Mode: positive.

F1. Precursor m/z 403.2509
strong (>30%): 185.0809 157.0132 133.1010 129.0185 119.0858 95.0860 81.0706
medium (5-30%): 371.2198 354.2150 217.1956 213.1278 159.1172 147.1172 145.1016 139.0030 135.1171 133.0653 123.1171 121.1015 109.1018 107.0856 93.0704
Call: Ranked ion formulas (unconfirmed): C21H39O5S+ (96% of fragment height). By mass alone: 159.1172 C12H15+, 147.1172 C11H15+, 145.1016 C11H13+, 135.1171 C10H15+, 133.1010 C10H13+, 123.1171 C9H15+, 121.1015 C9H13+, 119.0858 C9H11+, 109.1018 C8H13+, 107.0856 C8H11+, 95.0860 C7H11+, 93.0704 C7H9+, 81.0706 C6H9+. Retention time: 653 s.

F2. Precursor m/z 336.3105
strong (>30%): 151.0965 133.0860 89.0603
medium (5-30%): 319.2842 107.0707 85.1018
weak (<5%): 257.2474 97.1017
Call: [M+NH4]+ of C18H38O4; probably Triethylene Glycol Monododecyl Ether, CCCCCCCCCCCCOCCOCCOCCO or a near isomer. Likely class: Organooxygen compounds. Retention time: 653 s.
Possible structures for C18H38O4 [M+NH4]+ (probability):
  Triethylene Glycol Monododecyl Ether, CCCCCCCCCCCCOCCOCCOCCO, p=0.72
  2-[2-[2-(10-methylundecoxy)ethoxy]ethoxy]ethanol, CC(C)CCCCCCCCCOCCOCCOCCO, p=0.06
  2-[2-[2-(3-methylundecoxy)ethoxy]ethoxy]ethanol, CCCCCCCCC(C)CCOCCOCCOCCO, p=0.05
  2-[2-[2-(9-methylundecoxy)ethoxy]ethoxy]ethanol, CCC(C)CCCCCCCCOCCOCCOCCO, p=0.04
  2-[2-[2-(5-methylundecoxy)ethoxy]ethoxy]ethanol, CCCCCCC(C)CCCCOCCOCCOCCO, p=0.03
  none of these, p=0.10
Peaks:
  85.1018: C6H13+
  107.0707: C4H11O3+
  151.0965: C6H15O4+
  319.2842: C18H39O4+ (loss of NH3)

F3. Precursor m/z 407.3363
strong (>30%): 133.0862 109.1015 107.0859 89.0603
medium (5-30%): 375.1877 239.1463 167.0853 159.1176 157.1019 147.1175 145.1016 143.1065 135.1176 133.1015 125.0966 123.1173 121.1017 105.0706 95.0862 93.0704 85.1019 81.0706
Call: [M+H]+ of C22H46O6; probably Laureth-5, CCCCCCCCCCCCOCCOCCOCCOCCOCCO or a near isomer. Retention time: 654 s.
Possible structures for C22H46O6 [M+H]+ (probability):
  Laureth-5, CCCCCCCCCCCCOCCOCCOCCOCCOCCO, p=0.27
  none of these, p=0.73
Peaks:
  81.0706: C6H9+
  85.1019: C6H13+
  93.0704: C7H9+
  95.0862: C7H11+
  105.0706: C8H9+
  107.0859: C8H11+
  109.1015: C8H13+
  121.1017: C9H13+
  123.1173: C9H15+
  125.0966: C8H13O+
  133.1015: C10H13+
  135.1176: C10H15+
  143.1065: C8H15O2+
  145.1016: C11H13+
  147.1175: C11H15+
  157.1019: C12H13+
  159.1176: C12H15+

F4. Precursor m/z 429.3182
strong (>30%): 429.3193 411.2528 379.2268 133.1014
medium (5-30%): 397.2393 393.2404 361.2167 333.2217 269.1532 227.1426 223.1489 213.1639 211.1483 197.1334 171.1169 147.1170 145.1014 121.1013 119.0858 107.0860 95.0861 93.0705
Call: The ion is C22H46NaO6+. Another ion of the same compound would help confirm this. Retention time: 654 s.

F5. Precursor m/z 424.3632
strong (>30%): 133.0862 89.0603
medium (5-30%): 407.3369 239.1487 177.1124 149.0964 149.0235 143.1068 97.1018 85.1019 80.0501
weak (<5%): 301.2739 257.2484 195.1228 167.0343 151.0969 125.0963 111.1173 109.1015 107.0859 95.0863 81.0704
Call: [M+NH4]+ of C22H46O6; probably Laureth-5, CCCCCCCCCCCCOCCOCCOCCOCCOCCO or a near isomer. Likely class: Organooxygen compounds. Retention time: 655 s.
Possible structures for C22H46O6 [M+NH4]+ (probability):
  Laureth-5, CCCCCCCCCCCCOCCOCCOCCOCCOCCO, p=0.79
  none of these, p=0.21
Peaks:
  85.1019: C6H13+
  97.1018: C7H13+
  109.1015: C8H13+
  143.1068: C8H15O2+
  149.0964: C10H13O+
  407.3369: C22H47O6+ (loss of NH3)

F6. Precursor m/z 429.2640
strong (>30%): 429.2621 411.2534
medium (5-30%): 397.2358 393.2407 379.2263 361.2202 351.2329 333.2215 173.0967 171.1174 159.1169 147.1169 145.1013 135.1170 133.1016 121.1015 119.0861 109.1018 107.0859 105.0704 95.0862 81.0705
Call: By mass alone: 171.1174 C13H15+, 159.1169 C12H15+, 147.1169 C11H15+, 145.1013 C11H13+, 135.1170 C10H15+, 133.1016 C10H13+, 121.1015 C9H13+, 119.0861 C9H11+, 109.1018 C8H13+, 107.0859 C8H11+, 105.0704 C8H9+, 95.0862 C7H11+, 81.0705 C6H9+. Retention time: 656 s.

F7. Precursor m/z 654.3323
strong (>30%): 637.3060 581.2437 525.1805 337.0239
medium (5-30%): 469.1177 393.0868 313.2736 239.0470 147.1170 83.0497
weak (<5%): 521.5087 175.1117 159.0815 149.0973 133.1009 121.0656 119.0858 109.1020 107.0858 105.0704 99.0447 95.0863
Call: Tentatively CC(C)(C)c1ccc(OP2(=O)OCC3(CO2)COP(=O)(Oc2ccc(C(C)(C)C)cc2C(C)(C)C)OC3)c(C(C)(C)C)c1 (C33H50O8P2, [M+NH4]+). Likely class: Organic phosphoric acids and derivatives. Retention time: 660 s.
Possible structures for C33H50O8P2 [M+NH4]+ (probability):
  CC(C)(C)c1ccc(OP2(=O)OCC3(CO2)COP(=O)(Oc2ccc(C(C)(C)C)cc2C(C)(C)C)OC3)c(C(C)(C)C)c1, p=0.65
  none of these, p=0.35
Peaks:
  83.0497: C5H7O+
  147.1170: C11H15+
  239.0470: C11H12O4P+
  313.2736: C19H37O3+
  337.0239: C11H15O8P2+
  393.0868: C15H23O8P2+
  469.1177: C21H27O8P2+
  525.1805: C25H35O8P2+
  581.2437: C29H43O8P2+ (loss of C4H11N)
  637.3060: C33H51O8P2+ (loss of NH3)

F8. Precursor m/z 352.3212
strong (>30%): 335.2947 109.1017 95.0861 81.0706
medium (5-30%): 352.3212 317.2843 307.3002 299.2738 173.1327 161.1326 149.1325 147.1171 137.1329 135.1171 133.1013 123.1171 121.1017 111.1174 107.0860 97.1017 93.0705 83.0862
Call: A weak lead: FA 22:3, C22H38O2, [M+NH4]+. Retention time: 661 s.
Peaks:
  81.0706: C6H9+
  83.0862: C6H11+
  93.0705: C7H9+
  95.0861: C7H11+
  97.1017: C7H13+
  107.0860: C8H11+
  109.1017: C8H13+
  111.1174: C8H15+
  121.1017: C9H13+
  123.1171: C9H15+
  133.1013: C10H13+
  135.1171: C10H15+
  137.1329: C10H17+
  147.1171: C11H15+
  149.1325: C11H17+
  161.1326: C12H17+
  173.1327: C13H17+
  299.2738: C22H35+ (loss of 2 H2O + NH3)
  307.3002: C21H39O+ (loss of CH3NO)
  317.2843: C22H37O+ (loss of H2O + NH3)
  335.2947: C22H39O2+ (loss of NH3)
  352.3212: C22H42NO2+ (precursor)

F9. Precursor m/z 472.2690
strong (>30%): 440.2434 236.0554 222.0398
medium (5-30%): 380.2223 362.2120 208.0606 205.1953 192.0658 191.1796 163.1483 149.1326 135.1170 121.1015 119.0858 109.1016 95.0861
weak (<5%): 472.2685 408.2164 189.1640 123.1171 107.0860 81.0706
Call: C27H38NO6+; most likely C27H37NO6 as [M+H]+. No structure assigned. Retention time: 662 s.
Peaks:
  81.0706: C6H9+
  95.0861: C7H11+
  107.0860: C8H11+
  109.1016: C8H13+
  119.0858: C9H11+
  121.1015: C9H13+
  123.1171: C9H15+
  135.1170: C10H15+
  149.1326: C11H17+
  163.1483: C12H19+
  191.1796: C14H23+
  192.0658: C10H10NO3+
  205.1953: C15H25+
  208.0606: C10H10NO4+
  222.0398: C10H8NO5+
  236.0554: C11H10NO5+
  362.2120: C24H28NO2+
  380.2223: C24H30NO3+ (loss of C3H8O3)
  440.2434: C26H34NO5+ (loss of CH4O)
  472.2685: C27H38NO6+ (precursor)

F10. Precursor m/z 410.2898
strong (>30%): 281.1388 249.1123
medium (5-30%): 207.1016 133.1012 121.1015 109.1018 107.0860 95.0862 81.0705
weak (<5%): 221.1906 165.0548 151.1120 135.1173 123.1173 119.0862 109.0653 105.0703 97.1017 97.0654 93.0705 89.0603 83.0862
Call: Ranked ion formulas (unconfirmed): C23H40NO5+ (83% of fragment height). If C23H40NO5+: fragment formulas: 281.1388 C15H21O5+, 207.1016 C12H15O3+, 151.1120 C10H15O+, 135.1173 C10H15+, 133.1012 C10H13+, 123.1173 C9H15+, 121.1015 C9H13+, 109.1018 C8H13+, 107.0860 C8H11+, 105.0703 C8H9+, 95.0862 C7H11+, 93.0705 C7H9+, 83.0862 C6H11+, 81.0705 C6H9+. Retention time: 662 s.

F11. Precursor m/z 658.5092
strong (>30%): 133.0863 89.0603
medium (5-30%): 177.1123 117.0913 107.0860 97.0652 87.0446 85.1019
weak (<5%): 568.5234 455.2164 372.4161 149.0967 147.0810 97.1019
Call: Tentatively C13-Alcohol-10-ethoxylate, CCCCCCCCCCCCCOCCOCCOCCOCCOCCOCCOCCOCCOCCOCCO or a related isomer (C33H68O11, [M+NH4]+). Likely class: Organooxygen compounds. Retention time: 662 s.
Possible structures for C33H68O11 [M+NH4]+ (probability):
  C13-Alcohol-10-ethoxylate, CCCCCCCCCCCCCOCCOCCOCCOCCOCCOCCOCCOCCOCCOCCO, p=0.41
  CC(C)CCCCCCCCCCOCCOCCOCCOCCOCCOCCOCCOCCOCCOCCO, p=0.05
  none of these, p=0.54
Peaks:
  85.1019: C6H13+
  87.0446: C4H7O2+
  89.0603: C4H9O2+
  97.0652: C6H9O+
  97.1019: C7H13+
  107.0860: C8H11+
  117.0913: C6H13O2+
  133.0863: C6H13O3+
  147.0810: C10H11O+
  149.0967: C10H13O+
  177.1123: C8H17O4+

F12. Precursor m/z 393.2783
strong (>30%): 393.2838 375.2698 173.0962
medium (5-30%): 361.2165 265.1594 263.1440 237.1273 225.1288 213.1282 199.1121 197.1333 157.1015 145.1017 133.1016 121.1016 119.0862 111.1176 109.1017 107.0859 95.0861 93.0705 81.0705
Call: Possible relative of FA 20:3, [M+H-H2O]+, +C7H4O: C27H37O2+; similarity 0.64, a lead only. Ranked ion formulas (unconfirmed): C27H37O2+ (95% of fragment height); C19H41N2O4S+ (90% of fragment height). If C27H37O2+: fragment formulas: 375.2698 C27H35O+, 265.1594 C19H21O+, 263.1440 C19H19O+, 237.1273 C17H17O+, 225.1288 C16H17O+, 213.1282 C15H17O+, 199.1121 C14H15O+, 197.1333 C15H17+, 173.0962 C12H13O+, 157.1015 C12H13+, 145.1017 C11H13+, 133.1016 C10H13+, 121.1016 C9H13+, 119.0862 C9H11+, 111.1176 C8H15+, 109.1017 C8H13+, 107.0859 C8H11+, 95.0861 C7H11+, 93.0705 C7H9+, 81.0705 C6H9+. Precursor loses H2O to 375.2698. Retention time: 663 s.

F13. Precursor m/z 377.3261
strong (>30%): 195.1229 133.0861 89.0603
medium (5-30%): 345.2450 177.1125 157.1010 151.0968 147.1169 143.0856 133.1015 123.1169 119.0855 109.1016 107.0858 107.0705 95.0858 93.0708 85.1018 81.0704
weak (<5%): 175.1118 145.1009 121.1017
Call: Tentatively 2-[2-[2-(2-tridecoxyethoxy)ethoxy]ethoxy]ethanol, CCCCCCCCCCCCCOCCOCCOCCOCCO or a related isomer (C21H44O5, [M+H]+). Likely class: Organooxygen compounds. Retention time: 664 s.
Possible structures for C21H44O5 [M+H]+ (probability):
  2-[2-[2-(2-tridecoxyethoxy)ethoxy]ethoxy]ethanol, CCCCCCCCCCCCCOCCOCCOCCOCCO, p=0.58
  none of these, p=0.42
Peaks:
  81.0704: C6H9+
  85.1018: C6H13+
  93.0708: C7H9+
  95.0858: C7H11+
  107.0705: C4H11O3+
  107.0858: C8H11+
  109.1016: C8H13+
  119.0855: C9H11+
  121.1017: C9H13+
  123.1169: C9H15+
  133.1015: C10H13+
  145.1009: C11H13+
  147.1169: C11H15+
  151.0968: C6H15O4+
  195.1229: C8H19O5+

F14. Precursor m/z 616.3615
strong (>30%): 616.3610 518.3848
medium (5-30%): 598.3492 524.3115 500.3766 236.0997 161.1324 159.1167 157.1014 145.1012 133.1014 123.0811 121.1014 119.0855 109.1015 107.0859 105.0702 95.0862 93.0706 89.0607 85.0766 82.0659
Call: Precursor loses H3PO4 to 518.3848. By mass alone: 157.1014 C12H13+, 145.1012 C11H13+, 133.1014 C10H13+, 123.0811 C8H11O+, 121.1014 C9H13+, 119.0855 C9H11+, 109.1015 C8H13+, 107.0859 C8H11+, 105.0702 C8H9+, 95.0862 C7H11+, 93.0706 C7H9+, 85.0766 C4H9N2+, 82.0659 C5H8N+. Retention time: 665 s.

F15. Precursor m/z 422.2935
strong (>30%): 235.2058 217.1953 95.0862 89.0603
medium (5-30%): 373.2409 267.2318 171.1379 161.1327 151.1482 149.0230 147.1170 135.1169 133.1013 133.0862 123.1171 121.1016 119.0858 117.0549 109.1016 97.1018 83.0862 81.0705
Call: C21H44NO5S+; most likely C21H40O5S as [M+NH4]+. No structure assigned. Retention time: 666 s.
Peaks:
  81.0705: C6H9+
  83.0862: C6H11+
  95.0862: C7H11+
  97.1018: C7H13+
  109.1016: C8H13+
  117.0549: C5H9O3+
  119.0858: C9H11+
  121.1016: C9H13+
  123.1171: C9H15+
  133.1013: C10H13+
  135.1169: C10H15+
  147.1170: C11H15+
  151.1482: C11H19+
  161.1327: C12H17+
  171.1379: C10H19O2+
  217.1953: C16H25+
  267.2318: C17H31O2+
  373.2409: C20H37O4S+ (loss of CH7NO)

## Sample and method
Source given for the study: environmental samples
Instrument: Q Exactive
Preparation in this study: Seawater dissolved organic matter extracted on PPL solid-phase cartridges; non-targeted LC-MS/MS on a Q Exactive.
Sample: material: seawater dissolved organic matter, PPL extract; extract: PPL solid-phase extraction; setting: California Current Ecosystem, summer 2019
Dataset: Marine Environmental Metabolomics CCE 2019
